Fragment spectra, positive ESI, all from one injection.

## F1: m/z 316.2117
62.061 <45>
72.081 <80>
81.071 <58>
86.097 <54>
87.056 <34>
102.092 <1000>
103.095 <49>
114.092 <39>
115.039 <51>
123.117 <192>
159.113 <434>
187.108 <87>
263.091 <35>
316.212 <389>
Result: Ion formula probably C16H30NO5+. A better scan would help confirm this. (p = 0.75). RT = 129 s.
Peak formulas, by exact mass: 62.061 C2H8NO+; 72.081 C4H10N+; 81.071 C6H9+; 86.097 C5H12N+; 102.092 C5H12NO+; 115.039 C5H7O3+; 123.117 C9H15+; 316.212 C16H30NO5+ (precursor)

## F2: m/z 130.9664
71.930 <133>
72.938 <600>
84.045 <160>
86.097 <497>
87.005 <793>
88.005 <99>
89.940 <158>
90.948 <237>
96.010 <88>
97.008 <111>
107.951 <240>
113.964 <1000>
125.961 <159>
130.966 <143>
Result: Reads as iron adduct ion (FeC2H5NO2+). (p = 0.97). RT = 102 s

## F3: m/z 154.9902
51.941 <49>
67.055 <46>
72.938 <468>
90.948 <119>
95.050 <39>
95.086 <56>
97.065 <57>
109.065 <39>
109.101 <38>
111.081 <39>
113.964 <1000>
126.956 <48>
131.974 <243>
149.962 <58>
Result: Reads as inorganic or metal-containing ion. (p = 0.80). RT = 114 s

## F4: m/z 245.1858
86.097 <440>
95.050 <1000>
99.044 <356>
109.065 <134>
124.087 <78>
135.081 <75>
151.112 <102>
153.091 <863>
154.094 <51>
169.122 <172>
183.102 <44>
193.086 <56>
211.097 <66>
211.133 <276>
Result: [M+H]+ of C12H24N2O3; a weak lead is Leucylleucine, CC(C)CC(N)C(=O)NC(CC(C)C)C(=O)O or something close to it. Class: Carboxylic acids and derivatives. (p = 0.61). RT = 126 s.
Peak formulas, by exact mass: 86.097 C5H12N+; 95.050 C6H7O+; 99.044 C5H7O2+; 109.065 C7H9O+; 135.081 C9H11O+; 151.112 C10H15O+ loss of C2H10N2O2; 153.091 C9H13O2+ loss of C3H12N2O; 169.122 C10H17O2+ loss of C2H8N2O
Possible structures for C12H24N2O3 [M+H]+ (probability): H-Leu-Ile-OH, CCC(C)C(NC(=O)C(N)CC(C)C)C(=O)O, p=6%; Leucylleucine, CC(C)CC(N)C(=O)NC(CC(C)C)C(=O)O, p=5%; not listed, p=89%

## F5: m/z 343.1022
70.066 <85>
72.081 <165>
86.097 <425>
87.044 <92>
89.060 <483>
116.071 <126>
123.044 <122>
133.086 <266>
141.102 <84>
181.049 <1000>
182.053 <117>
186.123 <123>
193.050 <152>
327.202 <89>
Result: Losses from the precursor: C6H10O5 to 181.049. By mass alone: 141.102 C7H13N2O+, 133.086 C6H13O3+, 123.044 C7H7O2+, 116.071 C5H10NO2+, 89.060 C4H9O2+, 87.044 C4H7O2+, 86.097 C5H12N+, 70.066 C4H8N+. Possible markers: 133.086 (polyethylene glycol unit), 89.060 (polyethylene glycol unit), 86.097 (leucine or isoleucine immonium). No formula scored well. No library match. RT = 130 s

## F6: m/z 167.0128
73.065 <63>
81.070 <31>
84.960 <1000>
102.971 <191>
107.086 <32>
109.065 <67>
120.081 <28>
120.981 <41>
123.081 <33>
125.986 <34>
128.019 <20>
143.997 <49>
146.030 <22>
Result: Reads as inorganic or metal-containing ion. (p = 0.80). RT = 118 s

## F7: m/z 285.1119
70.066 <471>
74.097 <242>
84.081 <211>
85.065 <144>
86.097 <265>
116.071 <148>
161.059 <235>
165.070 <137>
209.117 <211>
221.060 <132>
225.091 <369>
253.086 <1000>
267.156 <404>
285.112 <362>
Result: Losses from the precursor: CH4O to 253.086, C2H4O2 to 225.091. By mass alone: 116.071 C5H10NO2+, 86.097 C5H12N+, 85.065 C5H9O+, 84.081 C5H10N+. Possible markers: 86.097 (leucine or isoleucine immonium), 84.081 (lysine or pipecolate immonium). No formula scored well. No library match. RT = 123 s

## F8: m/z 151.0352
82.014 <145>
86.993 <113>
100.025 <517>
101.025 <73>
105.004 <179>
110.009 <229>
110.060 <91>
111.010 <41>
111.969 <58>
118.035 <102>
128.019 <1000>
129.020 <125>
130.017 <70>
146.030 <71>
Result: Reads as magnesium adduct ion (MgC5H7N2O2+). (p = 0.79). RT = 124 s

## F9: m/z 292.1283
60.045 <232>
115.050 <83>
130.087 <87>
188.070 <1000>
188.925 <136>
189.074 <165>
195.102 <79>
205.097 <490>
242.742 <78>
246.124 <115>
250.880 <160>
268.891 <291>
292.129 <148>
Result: [M+H]+ of C14H17N3O4; probably NC(CO)C(=O)NC(Cc1c[nH]c2ccccc12)C(=O)O or a near isomer. Class: Carboxylic acids and derivatives. (p = 0.73). RT = 109 s.
Peak formulas, by exact mass: 60.045 C2H6NO+; 115.050 C4H7N2O2+; 130.087 C6H12NO2+; 188.070 C11H10NO2+; 195.102 C11H15O3+ loss of C3H3N3O; 205.097 C11H13N2O2+ loss of C3H5NO2; 246.124 C13H16N3O2+ loss of CH2O2; 292.129 C14H18N3O4+ (precursor)
Possible structures for C14H17N3O4 [M+H]+ (probability): NC(CO)C(=O)NC(Cc1c[nH]c2ccccc12)C(=O)O, p=73%; not listed, p=27%

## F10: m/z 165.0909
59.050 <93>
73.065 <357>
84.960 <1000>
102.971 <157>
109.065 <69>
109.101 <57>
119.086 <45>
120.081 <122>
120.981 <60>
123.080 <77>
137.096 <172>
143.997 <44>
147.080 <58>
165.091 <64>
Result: Losses from the precursor: CO to 137.096. By mass alone: 137.096 C9H13O+, 123.080 C8H11O+, 120.081 C8H10N+, 109.101 C8H13+, 109.065 C7H9O+. No formula scored well. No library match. RT = 109 s

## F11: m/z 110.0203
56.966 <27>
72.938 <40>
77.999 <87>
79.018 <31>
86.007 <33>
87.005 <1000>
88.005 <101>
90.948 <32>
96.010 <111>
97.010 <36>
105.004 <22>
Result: Reads as magnesium adduct ion (MgC2H4N3O+). A better scan would help confirm this. (p = 0.89). RT = 125 s

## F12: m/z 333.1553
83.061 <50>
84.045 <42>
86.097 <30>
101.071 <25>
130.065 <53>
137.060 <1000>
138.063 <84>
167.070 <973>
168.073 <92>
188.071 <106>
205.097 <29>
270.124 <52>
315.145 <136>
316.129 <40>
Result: [M+H]+ of C16H20N4O4; a weak lead is Glutaminyl-tryptophan, NC(=O)CCC(N)C(=O)NC(Cc1c[nH]c2ccccc12)C(=O)O or something close to it. (p = 0.64). RT = 118 s.
Peak formulas, by exact mass: 83.061 C4H7N2+; 84.045 C4H6NO+; 130.065 C9H8N+; 137.060 C8H9O2+; 167.070 C9H11O3+; 188.071 C11H10NO2+; 270.124 C15H16N3O2+ loss of CH5NO2; 315.145 C16H19N4O3+ loss of H2O
Possible structures (probability): Glutaminyl-tryptophan, NC(=O)CCC(N)C(=O)NC(Cc1c[nH]c2ccccc12)C(=O)O as [M+H]+, p=64%; NC(=O)C(N)CCC(=O)NC(Cc1c[nH]c2ccccc12)C(=O)O as [M+H]+, p=4%; PyroGlu-Trp, O=C1CCC(C(=O)NC(Cc2c[nH]c3ccccc23)C(=O)O)N1 as [M+NH4]+, p=3%; not listed, p=29%

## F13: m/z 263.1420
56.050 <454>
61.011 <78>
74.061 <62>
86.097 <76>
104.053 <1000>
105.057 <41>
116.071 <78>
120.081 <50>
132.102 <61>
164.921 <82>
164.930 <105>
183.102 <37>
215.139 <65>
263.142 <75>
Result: Likely formula C11H22N2O3S ([M+H]+, ion C11H23N2O3S+). Class: Carboxylic acids and derivatives. (p = 0.95). RT = 118 s.
Peak formulas, by exact mass: 56.050 C3H6N+; 61.011 C2H5S+; 74.061 C3H8NO+; 86.097 C5H12N+; 104.053 C4H10NS+; 116.071 C5H10NO2+; 120.081 C8H10N+; 132.102 C6H14NO2+; 215.139 C10H19N2O3+ loss of CH4S; 263.142 C11H23N2O3S+ (precursor)
Possible structures for C11H22N2O3S [M+H]+ (probability): methionylisoleucine, CCC(C)C(NC(=O)C(N)CCSC)C(=O)O, p=30%; Met-Leu, CSCCC(N)C(=O)NC(CC(C)C)C(=O)O, p=17%; not listed, p=53%

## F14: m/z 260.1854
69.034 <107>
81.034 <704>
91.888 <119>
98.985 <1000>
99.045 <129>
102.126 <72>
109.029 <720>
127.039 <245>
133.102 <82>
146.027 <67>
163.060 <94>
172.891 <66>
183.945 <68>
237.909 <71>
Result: Ion formula probably C13H26NO4+. The call may need more than this one scan. (p = 0.80). RT = 112 s.
Peak formulas, by exact mass: 69.034 C4H5O+; 81.034 C5H5O+; 99.045 C5H7O2+; 109.029 C6H5O2+; 127.039 C6H7O3+; 133.102 C10H13+

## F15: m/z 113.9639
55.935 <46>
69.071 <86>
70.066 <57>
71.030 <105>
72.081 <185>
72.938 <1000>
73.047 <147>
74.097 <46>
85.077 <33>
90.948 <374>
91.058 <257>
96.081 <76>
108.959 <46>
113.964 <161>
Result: Reads as iron adduct ion (FeC2H4NO+). (p = 0.97). RT = 125 s

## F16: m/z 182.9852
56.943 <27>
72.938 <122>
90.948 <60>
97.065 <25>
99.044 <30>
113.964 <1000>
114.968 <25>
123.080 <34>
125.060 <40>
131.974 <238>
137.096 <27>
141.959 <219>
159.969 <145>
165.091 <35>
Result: Reads as inorganic or metal-containing ion. (p = 0.80). RT = 121 s

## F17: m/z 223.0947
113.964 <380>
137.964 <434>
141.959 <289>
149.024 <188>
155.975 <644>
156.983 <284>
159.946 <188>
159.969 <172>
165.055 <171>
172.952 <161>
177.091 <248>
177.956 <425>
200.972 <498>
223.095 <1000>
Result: Reads as inorganic or metal-containing ion. (p = 0.80). RT = 103 s

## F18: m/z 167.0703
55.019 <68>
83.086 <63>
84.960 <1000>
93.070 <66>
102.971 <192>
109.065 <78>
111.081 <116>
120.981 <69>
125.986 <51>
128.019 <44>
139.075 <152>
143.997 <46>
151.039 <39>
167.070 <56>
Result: The ion is C9H11O3+. Much of the strong signal is not assigned to this ion. RT = 123 s

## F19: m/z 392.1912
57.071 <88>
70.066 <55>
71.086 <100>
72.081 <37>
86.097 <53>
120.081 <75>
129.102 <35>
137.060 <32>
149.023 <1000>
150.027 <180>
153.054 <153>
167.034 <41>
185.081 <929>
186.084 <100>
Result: Ion formula probably C17H30NO9+. (p = 0.60). RT = 127 s.
Peak formulas, by exact mass: 57.071 C4H9+; 71.086 C5H11+; 149.023 C8H5O3+; 153.054 C8H9O3+; 167.034 C8H7O4+; 185.081 C9H13O4+

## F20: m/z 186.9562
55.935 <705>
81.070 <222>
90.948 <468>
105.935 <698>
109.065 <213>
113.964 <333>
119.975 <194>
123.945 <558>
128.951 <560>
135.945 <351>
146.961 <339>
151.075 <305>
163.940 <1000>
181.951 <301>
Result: Reads as inorganic or metal-containing ion. (p = 0.80). RT = 115 s

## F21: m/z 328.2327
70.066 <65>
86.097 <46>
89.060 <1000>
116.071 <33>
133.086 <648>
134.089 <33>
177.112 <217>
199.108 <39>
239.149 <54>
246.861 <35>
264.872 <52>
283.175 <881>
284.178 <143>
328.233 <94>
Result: [M+NH4]+ of C14H30O7; best candidate, uncertain: CCOCCOCCOCCOCCOCCOCCO. Class: Organooxygen compounds. (p = 0.61). RT = 116 s.
Peak formulas, by exact mass: 89.060 C4H9O2+; 133.086 C6H13O3+; 177.112 C8H17O4+; 239.149 C10H23O6+ loss of C4H11NO; 283.175 C12H27O7+ loss of C2H7N; 328.233 C14H34NO7+ (precursor)
Possible structures for C14H30O7 [M+NH4]+ (probability): CCOCCOCCOCCOCCOCCOCCO, p=61%; not listed, p=39%

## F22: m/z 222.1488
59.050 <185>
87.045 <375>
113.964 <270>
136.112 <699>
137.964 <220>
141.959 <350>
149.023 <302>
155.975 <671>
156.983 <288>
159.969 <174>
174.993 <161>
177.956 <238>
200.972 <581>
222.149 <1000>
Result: Ion formula probably C13H20NO2+. Much of the strong signal is not assigned to this ion. RT = 128 s

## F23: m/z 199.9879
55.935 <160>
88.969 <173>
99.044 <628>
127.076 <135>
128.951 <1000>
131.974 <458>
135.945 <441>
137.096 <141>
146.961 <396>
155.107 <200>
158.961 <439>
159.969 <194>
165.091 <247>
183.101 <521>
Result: Reads as iron adduct ion (FeC5H8N2O3+). (p = 0.96). RT = 102 s

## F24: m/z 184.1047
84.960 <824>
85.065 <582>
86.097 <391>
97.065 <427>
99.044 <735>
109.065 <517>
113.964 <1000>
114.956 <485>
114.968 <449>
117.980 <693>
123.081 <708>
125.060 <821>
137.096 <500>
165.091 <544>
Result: By mass alone: 86.097 C5H12N+, 85.065 C5H9O+. No formula scored well. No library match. RT = 111 s

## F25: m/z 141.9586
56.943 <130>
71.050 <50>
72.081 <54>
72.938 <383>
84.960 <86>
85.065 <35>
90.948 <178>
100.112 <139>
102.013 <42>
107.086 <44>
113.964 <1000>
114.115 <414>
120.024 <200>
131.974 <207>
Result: Reads as inorganic or metal-containing ion. (p = 0.80). RT = 127 s

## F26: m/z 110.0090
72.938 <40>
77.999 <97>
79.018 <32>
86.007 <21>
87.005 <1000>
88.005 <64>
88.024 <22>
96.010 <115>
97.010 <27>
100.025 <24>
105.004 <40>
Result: Reads as magnesium adduct ion (MgC3H4NO2+). (p = 0.94). RT = 103 s

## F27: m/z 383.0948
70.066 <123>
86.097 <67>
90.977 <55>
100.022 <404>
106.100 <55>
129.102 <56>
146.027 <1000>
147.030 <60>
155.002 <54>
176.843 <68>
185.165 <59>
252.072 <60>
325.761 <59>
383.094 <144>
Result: By mass alone: 129.102 C6H13N2O+, 86.097 C5H12N+. No formula scored well. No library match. RT = 117 s

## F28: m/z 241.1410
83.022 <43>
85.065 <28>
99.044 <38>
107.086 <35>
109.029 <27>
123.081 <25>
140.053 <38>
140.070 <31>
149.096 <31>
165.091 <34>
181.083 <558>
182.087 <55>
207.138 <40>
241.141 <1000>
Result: Ion formula probably C11H22NaO4+. (p = 0.59). RT = 125 s.
Peak formulas, by exact mass: 85.065 C5H9O+; 99.044 C5H7O2+; 107.086 C8H11+; 123.081 C8H11O+; 149.096 C10H13O+ loss of CH9NaO3; 181.083 C8H14NaO3+ loss of C3H8O; 241.141 C11H22NaO4+ (precursor)

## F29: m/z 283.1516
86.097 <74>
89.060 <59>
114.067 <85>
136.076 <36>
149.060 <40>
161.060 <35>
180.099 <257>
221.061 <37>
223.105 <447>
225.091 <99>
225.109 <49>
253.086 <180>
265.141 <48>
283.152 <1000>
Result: Losses from the precursor: H2O to 265.141. By mass alone: 136.076 C8H10NO+, 114.067 C4H8N3O+. No formula scored well. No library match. RT = 126 s

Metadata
Organism or sample type: Homo sapiens
Acquired on: Q Exactive
Study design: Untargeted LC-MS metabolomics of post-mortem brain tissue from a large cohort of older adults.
Material: brain tissue
Study: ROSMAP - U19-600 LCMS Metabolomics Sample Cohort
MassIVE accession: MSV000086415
